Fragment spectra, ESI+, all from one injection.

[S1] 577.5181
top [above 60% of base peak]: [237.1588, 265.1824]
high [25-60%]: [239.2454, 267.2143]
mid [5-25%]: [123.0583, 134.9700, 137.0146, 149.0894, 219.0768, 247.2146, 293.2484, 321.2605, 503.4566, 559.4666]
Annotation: Ion formula C37H69O4+; adduct and structure open. This scan alone may not settle the call. Elutes at 16.8 min.

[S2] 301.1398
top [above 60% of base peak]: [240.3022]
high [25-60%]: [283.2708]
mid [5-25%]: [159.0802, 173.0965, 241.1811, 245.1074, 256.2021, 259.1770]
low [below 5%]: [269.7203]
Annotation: Ion formula C16H22NaO4+; adduct and structure open. Another ion of the same compound would help confirm this. Elutes at 16.9 min.

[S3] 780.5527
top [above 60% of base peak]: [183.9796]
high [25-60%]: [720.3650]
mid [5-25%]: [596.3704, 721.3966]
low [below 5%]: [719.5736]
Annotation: Tentatively the lipid PC 36:5 (C44H78NO8P, [M+H]+). Confidence 0.66. Elutes at 17.0 min.
Fragment ions: m/z 596.3704 C32H55NO7P+

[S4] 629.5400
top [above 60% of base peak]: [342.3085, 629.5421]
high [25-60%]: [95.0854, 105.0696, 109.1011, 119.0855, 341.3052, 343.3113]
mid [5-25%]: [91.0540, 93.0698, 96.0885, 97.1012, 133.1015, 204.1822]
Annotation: Best ion formula, uncertain: C41H71O4+. Class: Glycerolipids. What was isolated is the M+2 isotope of that ion. Confidence 0.87. Elutes at 17.0 min.

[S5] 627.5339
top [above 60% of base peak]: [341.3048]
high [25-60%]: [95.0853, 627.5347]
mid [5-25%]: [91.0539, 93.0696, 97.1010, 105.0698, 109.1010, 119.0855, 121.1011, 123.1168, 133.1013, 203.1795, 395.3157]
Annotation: Best ion formula, uncertain: C41H71O4+. Elutes at 17.0 min.
Fragment ions: m/z 91.0539 C7H7+; m/z 93.0696 C7H9+; m/z 95.0853 C7H11+; m/z 97.1010 C7H13+; m/z 105.0698 C8H9+; m/z 109.1010 C8H13+; m/z 119.0855 C9H11+; m/z 121.1011 C9H13+; m/z 123.1168 C9H15+; m/z 133.1013 C10H13+; m/z 203.1795 C15H23+; m/z 341.3048 C21H41O3+; m/z 395.3157 C24H43O4+; m/z 627.5347 precursor

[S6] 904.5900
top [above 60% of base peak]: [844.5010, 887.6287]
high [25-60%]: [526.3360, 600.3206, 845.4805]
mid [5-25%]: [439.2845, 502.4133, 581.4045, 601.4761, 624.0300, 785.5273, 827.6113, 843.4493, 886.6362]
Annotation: Best ion formula, uncertain: C47H87NO13P+. This scan alone may not settle the call. Much of the strong signal is not assigned to this ion. Elutes at 17.1 min.

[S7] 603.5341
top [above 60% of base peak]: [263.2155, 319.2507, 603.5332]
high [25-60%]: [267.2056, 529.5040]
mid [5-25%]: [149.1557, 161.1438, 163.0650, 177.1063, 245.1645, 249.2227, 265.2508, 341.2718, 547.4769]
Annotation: Best ion formula, uncertain: C39H71O4+. This scan alone may not settle the call. Much of the strong signal is not assigned to this ion. Elutes at 17.2 min.

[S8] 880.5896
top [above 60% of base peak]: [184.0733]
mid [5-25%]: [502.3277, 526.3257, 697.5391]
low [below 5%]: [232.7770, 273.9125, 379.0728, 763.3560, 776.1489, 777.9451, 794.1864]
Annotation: Best ion formula, uncertain: C45H87NO13P+. This scan alone may not settle the call. Confidence 0.74. Elutes at 17.2 min.
Fragment ions: m/z 184.0733 C5H15NO4P+; m/z 502.3277 C26H49NO6P+

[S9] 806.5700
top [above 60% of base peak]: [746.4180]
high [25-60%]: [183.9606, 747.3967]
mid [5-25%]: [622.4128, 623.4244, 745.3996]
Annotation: Best ion formula, uncertain: C46H81NO8P+. Much of the strong signal is not assigned to this ion. Elutes at 17.7 min.

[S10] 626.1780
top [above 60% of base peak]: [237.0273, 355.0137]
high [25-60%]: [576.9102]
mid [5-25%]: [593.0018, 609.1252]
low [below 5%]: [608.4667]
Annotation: Likely siloxane background ion. This scan alone may not settle the call. Confidence 0.93. Elutes at 17.8 min.

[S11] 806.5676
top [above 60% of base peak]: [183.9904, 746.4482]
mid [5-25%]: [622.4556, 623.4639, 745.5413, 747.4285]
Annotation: Best ion formula, uncertain: C46H81NO8P+. Elutes at 17.9 min.

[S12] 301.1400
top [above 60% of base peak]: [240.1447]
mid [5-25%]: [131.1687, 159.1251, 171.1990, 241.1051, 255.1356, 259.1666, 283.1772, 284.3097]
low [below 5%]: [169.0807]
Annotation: Best ion formula, uncertain: C16H22NaO4+. This scan alone may not settle the call. Elutes at 18.0 min.

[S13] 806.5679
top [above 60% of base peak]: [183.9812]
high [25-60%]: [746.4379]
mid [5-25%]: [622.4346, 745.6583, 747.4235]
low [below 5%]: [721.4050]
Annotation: Ion formula C46H81NO8P+; adduct and structure open. This scan alone may not settle the call. Elutes at 18.0 min.

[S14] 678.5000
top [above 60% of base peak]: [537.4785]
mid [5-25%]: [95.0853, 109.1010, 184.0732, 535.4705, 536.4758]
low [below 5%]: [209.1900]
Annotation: Best ion formula, uncertain: C44H69ClNO2+. This scan alone may not settle the call. Elutes at 18.1 min.

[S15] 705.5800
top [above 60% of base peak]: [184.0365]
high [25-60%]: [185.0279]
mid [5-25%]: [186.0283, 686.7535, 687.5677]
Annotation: Best ion formula, uncertain: C40H82O7P+. This scan alone may not settle the call. Elutes at 18.2 min.

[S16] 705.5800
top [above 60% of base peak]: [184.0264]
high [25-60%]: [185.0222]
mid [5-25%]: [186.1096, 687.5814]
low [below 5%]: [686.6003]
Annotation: Best ion formula, uncertain: C40H82O7P+. This scan alone may not settle the call. Much of the strong signal is not assigned to this ion. Elutes at 18.3 min.

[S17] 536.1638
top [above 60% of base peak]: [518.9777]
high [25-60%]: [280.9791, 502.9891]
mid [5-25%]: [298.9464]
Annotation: Likely siloxane background ion. This scan alone may not settle the call. Confidence 0.93. Elutes at 18.4 min.

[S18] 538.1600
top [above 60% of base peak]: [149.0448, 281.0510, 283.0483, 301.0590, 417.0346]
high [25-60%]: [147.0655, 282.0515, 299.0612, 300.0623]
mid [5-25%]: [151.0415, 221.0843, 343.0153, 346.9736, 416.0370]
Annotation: Fragments with one fitting formula: 149.0448 C5H9O5+, 147.0655 C6H11O4+. No formula scored well. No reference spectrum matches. Elutes at 18.5 min.

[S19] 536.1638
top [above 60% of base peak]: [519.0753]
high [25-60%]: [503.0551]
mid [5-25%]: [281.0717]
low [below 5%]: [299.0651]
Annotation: Likely siloxane background ion. This scan alone may not settle the call. Confidence 0.93. Elutes at 18.6 min.

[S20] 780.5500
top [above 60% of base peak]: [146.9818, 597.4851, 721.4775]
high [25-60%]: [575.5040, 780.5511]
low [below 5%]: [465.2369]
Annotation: C42H80NNaO8P+; most likely C42H80NO8P as [M+Na]+. No structure assigned. Class: Glycerophospholipids. Confidence 0.83. Elutes at 18.9 min.
Fragment ions: m/z 146.9818 C2H5NaO4P+; m/z 465.2369 C23H39NaO6P+; m/z 575.5040 C37H67O4+; m/z 721.4775 C39H71NaO8P+ (loss of C3H9N); m/z 780.5511 precursor

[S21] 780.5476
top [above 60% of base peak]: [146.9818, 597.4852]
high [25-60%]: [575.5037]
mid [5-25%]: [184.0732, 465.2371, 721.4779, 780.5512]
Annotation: C42H80NNaO8P+; most likely C42H80NO8P as [M+Na]+. No structure assigned. Class: Glycerophospholipids. Confidence 0.83. Elutes at 19.0 min.
Fragment ions: m/z 146.9818 C2H5NaO4P+; m/z 465.2371 C23H39NaO6P+; m/z 575.5037 C37H67O4+; m/z 721.4779 C39H71NaO8P+ (loss of C3H9N); m/z 780.5512 precursor

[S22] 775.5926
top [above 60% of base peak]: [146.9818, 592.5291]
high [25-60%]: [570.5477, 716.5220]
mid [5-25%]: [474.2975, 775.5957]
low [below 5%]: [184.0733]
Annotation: Best ion formula, uncertain: C42H84N2O8P+. This scan alone may not settle the call. Confidence 0.73. Elutes at 19.4 min.
Fragment ions: m/z 184.0733 C5H15NO4P+; m/z 474.2975 C24H45NO6P+; m/z 592.5291 C37H70NO4+; m/z 716.5220 C39H75NO8P+ (loss of C3H9N); m/z 775.5957 precursor

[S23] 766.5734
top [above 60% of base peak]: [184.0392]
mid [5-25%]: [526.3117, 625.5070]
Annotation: Best ion formula, uncertain: C44H81NO7P+. This scan alone may not settle the call. Confidence 0.78. Elutes at 19.7 min.
Fragment ions: m/z 184.0392 C11H6NO2+; m/z 625.5070 C40H67NO4+•

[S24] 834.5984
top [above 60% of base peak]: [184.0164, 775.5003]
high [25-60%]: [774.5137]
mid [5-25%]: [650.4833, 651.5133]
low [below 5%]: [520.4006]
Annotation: Best ion formula, uncertain: C48H85NO8P+. This scan alone may not settle the call. Elutes at 19.7 min.

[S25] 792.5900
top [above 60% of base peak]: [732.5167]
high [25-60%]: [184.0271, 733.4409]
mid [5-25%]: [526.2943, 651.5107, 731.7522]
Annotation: Best ion formula, uncertain: C46H83NO7P+. This scan alone may not settle the call. Much of the strong signal is not assigned to this ion. Elutes at 20.0 min.

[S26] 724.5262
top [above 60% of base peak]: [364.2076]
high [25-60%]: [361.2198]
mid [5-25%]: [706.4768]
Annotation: Best ion formula, uncertain: C41H75NO7P+. This scan alone may not settle the call. Elutes at 20.2 min.

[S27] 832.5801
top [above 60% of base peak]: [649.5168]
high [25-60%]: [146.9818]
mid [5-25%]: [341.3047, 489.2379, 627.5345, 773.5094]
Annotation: Tentatively the lipid PC 38:4 (C46H84NO8P, [M+Na]+). Confidence 0.50. Elutes at 20.7 min.
Fragment ions: m/z 146.9818 C2H5NaO4P+; m/z 341.3047 C21H41O3+; m/z 489.2379 C25H39NaO6P+; m/z 627.5345 C41H71O4+; m/z 773.5094 C43H75NaO8P+ (loss of C3H9N)

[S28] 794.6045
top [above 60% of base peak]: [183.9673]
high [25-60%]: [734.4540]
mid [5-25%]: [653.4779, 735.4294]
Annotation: Best ion formula, uncertain: C46H85NO7P+. This scan alone may not settle the call. Much of the strong signal is not assigned to this ion. Elutes at 20.8 min.

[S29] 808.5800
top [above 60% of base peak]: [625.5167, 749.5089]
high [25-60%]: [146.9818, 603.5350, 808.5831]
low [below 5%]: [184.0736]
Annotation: Best ion formula, uncertain: C44H84NNaO8P+. Class: Glycerophospholipids. Confidence 0.64. Elutes at 20.9 min.
Fragment ions: m/z 146.9818 C2H5NaO4P+; m/z 603.5350 C39H71O4+; m/z 749.5089 C41H75NaO8P+ (loss of C3H9N); m/z 808.5831 precursor

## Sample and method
Acquired on: LTQ Velos ETD
Method: LC-MS/MS lipidomics, positive mode
Run type: pooled QC
Data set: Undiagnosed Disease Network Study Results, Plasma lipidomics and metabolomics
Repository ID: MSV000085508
